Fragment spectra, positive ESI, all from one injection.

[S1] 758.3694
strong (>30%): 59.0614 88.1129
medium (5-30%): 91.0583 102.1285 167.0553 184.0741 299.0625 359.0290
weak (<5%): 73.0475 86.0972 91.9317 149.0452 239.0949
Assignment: Small ions: 102.1285 C6H16N+, 88.1129 C5H14N+, 59.0614 C2H7N2+. Formula candidates: C43H56N3O5S2+ 0.09. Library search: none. RT 257 s.

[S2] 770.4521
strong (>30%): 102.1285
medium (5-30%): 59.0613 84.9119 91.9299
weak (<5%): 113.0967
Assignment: Small ions: 102.1285 C6H16N+, 59.0613 C2H7N2+. No formula scored well. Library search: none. RT 331 s.

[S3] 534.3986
strong (>30%): 104.1077 [C5H14NO+] 534.3928 [precursor]
medium (5-30%): 86.0973 [C5H12N+] 88.1127 [C5H14N+] 125.0005 [C2H6O4P+] 184.0742
Assignment: Probably LPC O-20:2, C28H56NO6P, as [M+H]+. RT 292 s.

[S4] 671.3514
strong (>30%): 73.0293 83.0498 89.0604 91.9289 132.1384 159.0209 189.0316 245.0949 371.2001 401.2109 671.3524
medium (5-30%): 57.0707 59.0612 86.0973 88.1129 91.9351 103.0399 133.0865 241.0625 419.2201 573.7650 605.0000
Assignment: Small ions: 132.1384 C7H18NO+, 103.0399 C4H7O3+, 89.0604 C4H9O2+, 88.1129 C5H14N+, 86.0973 C5H12N+, 73.0293 C3H5O2+, 59.0612 C2H7N2+, 57.0707 C4H9+. Formula candidates: C41H48N2NaO5+ 0.09. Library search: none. RT 280 s.

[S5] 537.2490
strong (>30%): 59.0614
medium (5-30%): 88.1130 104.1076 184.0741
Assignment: Small ions: 104.1076 C5H14NO+, 88.1130 C5H14N+, 59.0614 C2H7N2+. No formula scored well. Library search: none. RT 285 s.

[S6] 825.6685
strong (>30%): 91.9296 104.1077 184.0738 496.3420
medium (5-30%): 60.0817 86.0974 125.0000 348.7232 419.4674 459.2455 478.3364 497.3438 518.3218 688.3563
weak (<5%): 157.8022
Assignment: Small ions: 104.1077 C5H14NO+, 86.0974 C5H12N+, 60.0817 C3H10N+. No formula scored well. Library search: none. RT 230 s.

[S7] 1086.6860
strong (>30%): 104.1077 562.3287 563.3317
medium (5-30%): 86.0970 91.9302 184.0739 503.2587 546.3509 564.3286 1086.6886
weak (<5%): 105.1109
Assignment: Small ions: 104.1077 C5H14NO+, 86.0970 C5H12N+. No formula scored well. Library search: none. RT 296 s.

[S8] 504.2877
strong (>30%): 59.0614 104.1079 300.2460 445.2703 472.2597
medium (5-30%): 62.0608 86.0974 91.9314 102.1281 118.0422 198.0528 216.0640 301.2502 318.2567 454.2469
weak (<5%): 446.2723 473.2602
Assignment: Small ions: 104.1079 C5H14NO+, 102.1281 C6H16N+, 86.0974 C5H12N+, 62.0608 C2H8NO+, 59.0614 C2H7N2+. No formula scored well. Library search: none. RT 262 s.

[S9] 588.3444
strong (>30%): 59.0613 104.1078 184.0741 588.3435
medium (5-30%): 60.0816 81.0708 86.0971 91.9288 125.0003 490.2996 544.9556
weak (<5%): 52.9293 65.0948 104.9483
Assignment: Small ions: 104.1078 C5H14NO+, 86.0971 C5H12N+, 81.0708 C6H9+, 60.0816 C3H10N+, 59.0613 C2H7N2+. No formula scored well. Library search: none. RT 250 s.

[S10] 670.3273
strong (>30%): 83.0500 [C5H7O+] 181.0265 [C5H10O5P+] 369.1828 [C19H30O5P+] 653.3016 [C33H51O9P2+ (NH3 lost)]
medium (5-30%): 57.0707 [C4H9+] 59.0614 71.0864 [C5H11+] 73.0293 [C3H5O2+] 89.0606 91.9295 133.0866 147.1171 [C11H15+] 175.0162 [C6H8O4P+] 187.0163 [C7H8O4P+] 227.0473 [C10H12O4P+] 281.1675 283.1648 313.1215 [C15H22O5P+] 367.1689 597.2388 [C29H43O9P2+ (C4H11N lost)] 653.3915 654.3060
Assignment: Likely formula C33H50O9P2 ([M+NH4]+, ion C33H54NO9P2+). A better scan would help confirm this. RT 215 s.

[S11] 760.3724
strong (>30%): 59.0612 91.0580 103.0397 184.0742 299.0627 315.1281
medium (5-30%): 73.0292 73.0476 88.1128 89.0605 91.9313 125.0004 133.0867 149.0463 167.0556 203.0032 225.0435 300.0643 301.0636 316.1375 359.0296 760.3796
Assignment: Small ions: 103.0397 C4H7O3+, 89.0605 C4H9O2+, 88.1128 C5H14N+, 73.0292 C3H5O2+, 59.0612 C2H7N2+. No formula scored well. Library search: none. RT 252 s.

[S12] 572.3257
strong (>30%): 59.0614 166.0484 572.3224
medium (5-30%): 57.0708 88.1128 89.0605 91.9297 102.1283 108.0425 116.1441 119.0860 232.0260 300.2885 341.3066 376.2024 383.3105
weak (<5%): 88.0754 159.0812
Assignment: Small ions: 119.0860 C9H11+, 116.1441 C7H18N+, 102.1283 C6H16N+, 89.0605 C4H9O2+, 88.1128 C5H14N+, 88.0754 C4H10NO+, 59.0614 C2H7N2+, 57.0708 C4H9+. No formula scored well. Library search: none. RT 358 s.

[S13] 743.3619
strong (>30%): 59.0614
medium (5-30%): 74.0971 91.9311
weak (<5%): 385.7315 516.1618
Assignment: Small ions: 74.0971 C4H12N+, 59.0614 C2H7N2+. No formula scored well. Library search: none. RT 283 s.

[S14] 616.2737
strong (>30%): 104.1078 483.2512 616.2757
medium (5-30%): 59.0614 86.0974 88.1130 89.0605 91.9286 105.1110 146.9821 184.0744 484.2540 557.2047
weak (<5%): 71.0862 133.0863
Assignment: Neutral losses: C3H9N to 557.2047. Small ions: 104.1078 C5H14NO+, 89.0605 C4H9O2+, 88.1130 C5H14N+, 86.0974 C5H12N+, 59.0614 C2H7N2+. No formula scored well. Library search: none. RT 222 s.

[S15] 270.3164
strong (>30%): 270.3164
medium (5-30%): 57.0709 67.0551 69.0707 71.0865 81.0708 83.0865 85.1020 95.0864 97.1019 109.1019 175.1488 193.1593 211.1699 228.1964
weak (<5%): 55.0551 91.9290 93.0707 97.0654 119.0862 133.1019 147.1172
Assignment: Composition C18H40N+; not identified further. RT 319 s.

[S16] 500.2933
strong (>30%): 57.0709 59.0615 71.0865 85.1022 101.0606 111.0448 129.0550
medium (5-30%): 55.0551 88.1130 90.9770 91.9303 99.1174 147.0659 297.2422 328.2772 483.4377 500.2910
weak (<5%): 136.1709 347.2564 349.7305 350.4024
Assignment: Small ions: 99.1174 C7H15+, 88.1130 C5H14N+, 85.1022 C6H13+, 71.0865 C5H11+, 59.0615 C2H7N2+, 57.0709 C4H9+, 55.0551 C4H7+. No formula scored well. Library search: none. RT 345 s.

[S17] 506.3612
strong (>30%): 59.0614 86.0973 [C5H12N+] 104.1078 [C5H14NO+] 506.3611 [precursor]
medium (5-30%): 60.0817 [C3H10N+] 88.1130 [C5H14N+] 91.9322 125.0006 [C2H6O4P+] 184.0741
Assignment: Probably LPC O-18:2, C26H52NO6P, as [M+H]+. RT 225 s.

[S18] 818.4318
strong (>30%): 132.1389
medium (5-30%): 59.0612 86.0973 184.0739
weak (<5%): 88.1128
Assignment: Small ions: 132.1389 C7H18NO+, 86.0973 C5H12N+, 59.0612 C2H7N2+. No formula scored well. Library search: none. RT 333 s.

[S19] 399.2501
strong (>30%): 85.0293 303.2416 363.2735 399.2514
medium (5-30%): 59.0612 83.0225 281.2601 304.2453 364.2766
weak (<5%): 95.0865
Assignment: Neutral losses: HCl to 363.2735. Small ions: 85.0293 C4H5O2+, 59.0612 C2H7N2+. No formula scored well. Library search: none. RT 257 s.

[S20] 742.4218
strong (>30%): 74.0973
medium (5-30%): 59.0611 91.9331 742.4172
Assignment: Small ions: 74.0973 C4H12N+, 59.0611 C2H7N2+. No formula scored well. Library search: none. RT 271 s.

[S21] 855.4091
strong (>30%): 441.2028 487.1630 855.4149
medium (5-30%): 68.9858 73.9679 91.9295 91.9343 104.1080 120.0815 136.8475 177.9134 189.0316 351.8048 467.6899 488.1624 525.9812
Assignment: Small ions: 120.0815 C8H10N+, 104.1080 C5H14NO+. No formula scored well. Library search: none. RT 258 s.

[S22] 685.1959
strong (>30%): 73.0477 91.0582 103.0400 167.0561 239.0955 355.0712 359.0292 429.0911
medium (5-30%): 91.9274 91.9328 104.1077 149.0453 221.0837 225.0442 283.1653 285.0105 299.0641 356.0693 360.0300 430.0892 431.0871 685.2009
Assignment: Likely siloxane background ion. RT 229 s.

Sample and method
Organism or sample type: Homo sapiens
Mass spectrometer: Q-Exactive
Preparation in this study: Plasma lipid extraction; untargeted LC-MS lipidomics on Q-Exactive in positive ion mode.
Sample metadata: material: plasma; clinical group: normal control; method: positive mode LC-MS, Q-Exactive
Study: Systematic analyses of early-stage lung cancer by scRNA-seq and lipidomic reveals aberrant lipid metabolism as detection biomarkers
